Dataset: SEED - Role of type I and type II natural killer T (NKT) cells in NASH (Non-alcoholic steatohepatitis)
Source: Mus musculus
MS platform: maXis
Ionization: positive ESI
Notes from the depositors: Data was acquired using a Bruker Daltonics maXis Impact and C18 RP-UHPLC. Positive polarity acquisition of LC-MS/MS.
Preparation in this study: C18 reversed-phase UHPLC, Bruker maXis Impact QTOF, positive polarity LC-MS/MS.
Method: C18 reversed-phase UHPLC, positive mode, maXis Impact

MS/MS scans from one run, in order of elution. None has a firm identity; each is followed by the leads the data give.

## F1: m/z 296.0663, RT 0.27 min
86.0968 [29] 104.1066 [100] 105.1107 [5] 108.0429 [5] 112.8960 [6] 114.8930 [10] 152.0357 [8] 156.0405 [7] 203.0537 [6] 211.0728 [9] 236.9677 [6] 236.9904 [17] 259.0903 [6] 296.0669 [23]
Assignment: Small ions: 86.0968 C5H12N+. Often a marker: 86.0968 (leucine or isoleucine immonium); isomers are possible. No confident formula. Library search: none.

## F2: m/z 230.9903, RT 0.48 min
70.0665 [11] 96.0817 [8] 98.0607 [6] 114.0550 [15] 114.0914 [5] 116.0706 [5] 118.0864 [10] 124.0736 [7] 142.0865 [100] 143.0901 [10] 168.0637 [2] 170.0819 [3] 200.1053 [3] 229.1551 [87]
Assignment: No confident formula. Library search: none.

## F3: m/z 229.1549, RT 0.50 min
70.0666 [17] 96.0805 [6] [C6H10N+] 98.0620 [5] 98.9747 [2] 112.0511 [2] 114.0558 [12] [C5H8NO2+] 114.0922 [4] 116.0707 [2] 118.0880 [4] 124.0749 [5] 142.0860 [100] [C7H12NO2+ (loss of C4H9NO)] 143.0901 [6] 170.0807 [2] 229.1550 [74] [C11H21N2O3+ precursor]
Assignment: Best ion formula, uncertain: C11H21N2O3+. A better scan would help confirm this. Confidence 0.89.
Chance of each structure: Tmap, CC(C(=O)N1CCCC1C(=O)[O-])[N+](C)(C)C as [M]+ (0.30); C[N+](C)(C)CCC(=O)N1CCCC1C(=O)O as [M]+ (in silico) (0.04); something else (0.66)

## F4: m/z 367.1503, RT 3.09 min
118.0657 [11] [C8H8N+] 130.0662 [21] [C9H8N+ indolylmethyl (quinolinium)] 132.0813 [12] [C9H10N+] 144.0820 [34] [C10H10N+] 146.0606 [63] [C9H8NO+] 156.0808 [30] [C11H10N+] 168.0806 [11] [C12H10N+] 170.0607 [15] [C11H8NO+] 183.0906 [14] 188.0716 [100] [C11H10NO2+] 189.0729 [14] 218.0667 [14] [C8H12NO6+] 229.0985 [24] [C13H13N2O2+] 332.1122 [25]
Assignment: Likely 1-beta-D-Glucopyranosyl-L-tryptophan, NC(Cc1cn(C2OC(CO)C(O)C(O)C2O)c2ccccc12)C(=O)O (C17H22N2O7, [M+H]+). Confidence 0.71.
Chance of each structure for C17H22N2O7 [M+H]+: 1-beta-D-Glucopyranosyl-L-tryptophan, NC(Cc1cn(C2OC(CO)C(O)C(O)C2O)c2ccccc12)C(=O)O (0.71); Tryptophan 2-C-mannoside, NC(Cc1c(C2OC(CO)C(O)C(O)C2O)[nH]c2ccccc12)C(=O)O (0.09); something else (0.20)

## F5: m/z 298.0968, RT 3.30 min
70.0682 [6] 84.0465 [4] 84.0802 [6] [C5H10N+] 86.0960 [7] [C5H12N+] 129.1019 [12] [C6H13N2O+] 134.0587 [5] 136.0618 [100] [C5H6N5+] 150.0589 [7] [C5H12NO2S+] 164.0935 [13] [C7H10N5+]
Assignment: C11H16N5O3S+; most likely C11H15N5O3S as [M+H]+. No structure assigned. Confidence 0.82.
Chance of each structure for C11H15N5O3S [M+H]+: 5'-methylthioadenosine, CSCC1OC(n2cnc3c(N)ncnc32)C(O)C1O (0.30); CSC1C(O)C(CO)OC1n1cnc2c(N)ncnc21 (0.04); something else (0.66)

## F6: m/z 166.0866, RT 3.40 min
77.0409 [6] 79.0542 [9] [C6H7+ (loss of C3H5NO2)] 80.0501 [5] [C5H6N+ (loss of C4H6O2)] 84.9600 [34] 91.0525 [5] 93.0707 [8] [C7H9+ (loss of C2H3NO2)] 103.0546 [82] [C8H7+ (loss of CH5NO2)] 104.0586 [6] 105.0457 [10] 107.0573 [7] 120.0809 [100] [C8H10N+ phenylalanine immonium] 121.0808 [19] 138.0674 [16] [C8H10O2+•] 153.0914 [16]
Assignment: Likely Phenylalanine, NC(Cc1ccccc1)C(=O)O (C9H11NO2, [M+H]+). Class: Carboxylic acids and derivatives. Confidence 0.89.
Chance of each structure for C9H11NO2 [M+H]+: Phenylalanine, NC(Cc1ccccc1)C(=O)O (0.89); something else (0.11)

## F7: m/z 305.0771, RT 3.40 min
116.0499 [64] [C8H6N+] 144.0447 [88] [C9H6NO+] 145.0515 [12] 170.0609 [17] [C11H8NO+] 172.0391 [100] [C10H6NO2+] 173.0453 [14] 173.0702 [14] 187.0862 [43] [C11H11N2O+] 189.0661 [16] [C10H9N2O2+] 190.0505 [34] [C10H8NO3+] 201.0654 [12] [C11H9N2O2+] 215.0810 [48] 241.0620 [17] [C13H9N2O3+ (loss of CH2O2 + H2O)] 305.0772 [31] [C14H13N2O6+ precursor]
Assignment: [M+H]+ of C14H12N2O6; a weak lead is 2-(2-oxo-1,2-dihydroquinoline-4-carboxamido)succinic acid, O=C(O)CC(NC(=O)c1cc(O)nc2ccccc12)C(=O)O or something close to it. Class: Carboxylic acids and derivatives. Confidence 0.50.
Chance of each structure for C14H12N2O6 [M+H]+: 2-(2-oxo-1,2-dihydroquinoline-4-carboxamido)succinic acid, O=C(O)CC(NC(=O)c1cc(O)nc2ccccc12)C(=O)O (0.30); something else (0.70)

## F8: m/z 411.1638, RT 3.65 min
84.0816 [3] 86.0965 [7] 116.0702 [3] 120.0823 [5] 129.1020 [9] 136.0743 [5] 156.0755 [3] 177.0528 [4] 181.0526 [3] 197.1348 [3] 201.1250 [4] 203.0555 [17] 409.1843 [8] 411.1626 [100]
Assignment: Small ions: 86.0965 C5H12N+, 84.0816 C5H10N+. Often a marker: 86.0965 (leucine or isoleucine immonium), 84.0816 (lysine or pipecolate immonium); isomers are possible. No confident formula. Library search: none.

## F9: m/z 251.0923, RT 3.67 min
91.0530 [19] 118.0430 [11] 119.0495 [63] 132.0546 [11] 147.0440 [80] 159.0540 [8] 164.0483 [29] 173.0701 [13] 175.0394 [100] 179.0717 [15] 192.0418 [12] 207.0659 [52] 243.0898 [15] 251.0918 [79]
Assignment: Mass differences fit C5H8O4 to 119.0495. Tentative formulas, best first: C13H15O5+ 0.77. The first would be C13H14O5 as [M+H]+. If C13H15O5+: fragments: 207.0659 C11H11O4+, 179.0717 C10H11O3+, 175.0394 C10H7O3+, 147.0440 C9H7O2+, 119.0495 C8H7O+. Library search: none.

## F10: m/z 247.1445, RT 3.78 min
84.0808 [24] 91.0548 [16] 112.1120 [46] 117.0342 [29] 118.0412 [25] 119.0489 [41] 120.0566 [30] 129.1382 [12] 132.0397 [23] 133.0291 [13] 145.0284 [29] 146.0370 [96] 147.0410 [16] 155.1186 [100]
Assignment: Tentative formulas, best first: C14H19N2O2+ 0.77. If C14H19N2O2+: assigned ions: 155.1186 C8H15N2O+, 145.0284 C9H5O2+, 133.0291 C8H5O2+, 119.0489 C8H7O+, 117.0342 C8H5O+, 112.1120 C7H14N+, 91.0548 C7H7+, 84.0808 C5H10N+. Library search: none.

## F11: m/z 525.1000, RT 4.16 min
237.0292 [9] 255.0656 [100] [C15H11O4+] 256.0691 [21] 271.0618 [9] [C15H11O5+] 277.0474 [90] [C15H10NaO4+] 278.0497 [16] 311.0237 [6] [C7H12NaO12+] 329.0357 [10] 353.0338 [5] 439.0985 [17] 455.0659 [11] 481.1108 [72] [C23H22NaO10+ (loss of CO2)] 482.1139 [23] 525.1002 [31] [C24H22NaO12+ precursor]
Assignment: Likely Malonyldaidzin, O=C(O)CC(=O)OCC1OC(Oc2ccc3c(=O)c(-c4ccc(O)cc4)coc3c2)C(O)C(O)C1O or a close isomer (C24H22O12, [M+Na]+). Confidence 0.80.
Chance of each structure for C24H22O12 [M+Na]+: Malonyldaidzin, O=C(O)CC(=O)OCC1OC(Oc2ccc3c(=O)c(-c4ccc(O)cc4)coc3c2)C(O)C(O)C1O (0.42); O=C(O)CC(=O)OCC1OC(Oc2cc(O)c3c(=O)c(-c4ccccc4)coc3c2)C(O)C(O)C1O (0.07); something else (0.51)

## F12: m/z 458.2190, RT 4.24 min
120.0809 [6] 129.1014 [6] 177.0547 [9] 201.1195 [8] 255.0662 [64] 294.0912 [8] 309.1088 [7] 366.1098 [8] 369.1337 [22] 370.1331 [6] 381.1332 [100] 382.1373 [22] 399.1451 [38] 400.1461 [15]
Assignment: Mass differences fit C3H9N to 399.1451. Small ions: 120.0809 C8H10N+. Tentative formulas, best first: C25H32NO7+ 0.15. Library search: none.

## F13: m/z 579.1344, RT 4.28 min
86.0971 [2] 129.1030 [3] 136.0761 [2] 145.0290 [21] [C9H5O2+] 149.0590 [2] 151.0391 [10] [C8H7O3+] 152.0408 [1] 177.0550 [100] [C10H9O3+] 178.0575 [11] 181.0517 [1] 207.0627 [1] 271.0602 [5] [C15H11O5+] 272.0634 [1] 577.2083 [1]
Assignment: Best ion formula, uncertain: C26H27O15+. Confidence 0.79.

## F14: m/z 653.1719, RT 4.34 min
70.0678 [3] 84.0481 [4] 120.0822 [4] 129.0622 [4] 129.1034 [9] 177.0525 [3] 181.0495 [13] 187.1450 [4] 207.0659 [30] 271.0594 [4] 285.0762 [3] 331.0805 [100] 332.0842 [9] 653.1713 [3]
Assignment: The ion is C29H33O17+.

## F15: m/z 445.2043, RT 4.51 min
97.0299 [1] 155.0291 [1] 177.0529 [1] 201.0366 [2] [C6H10NaO6+] 231.0198 [2] 249.0252 [4] [C8H9O9+] 271.0620 [7] 272.0584 [1] 313.1620 [2] [C14H26NaO6+] 333.0804 [33] [C11H18NaO10+] 334.0827 [5] 335.0969 [3] 347.1334 [2] 445.2037 [100] [C19H34NaO10+ precursor]
Assignment: [M+Na]+ of C19H34O10; a weak lead is 1-Octen-3-yl primeveroside, C=CC(CCCCC)OC1OC(COC2OCC(O)C(O)C2O)C(O)C(O)C1O or something close to it. Class: Fatty Acyls. Confidence 0.62.
Chance of each structure for C19H34O10 [M+Na]+: 1-Octen-3-yl primeveroside, C=CC(CCCCC)OC1OC(COC2OCC(O)C(O)C2O)C(O)C(O)C1O (0.33); something else (0.67)
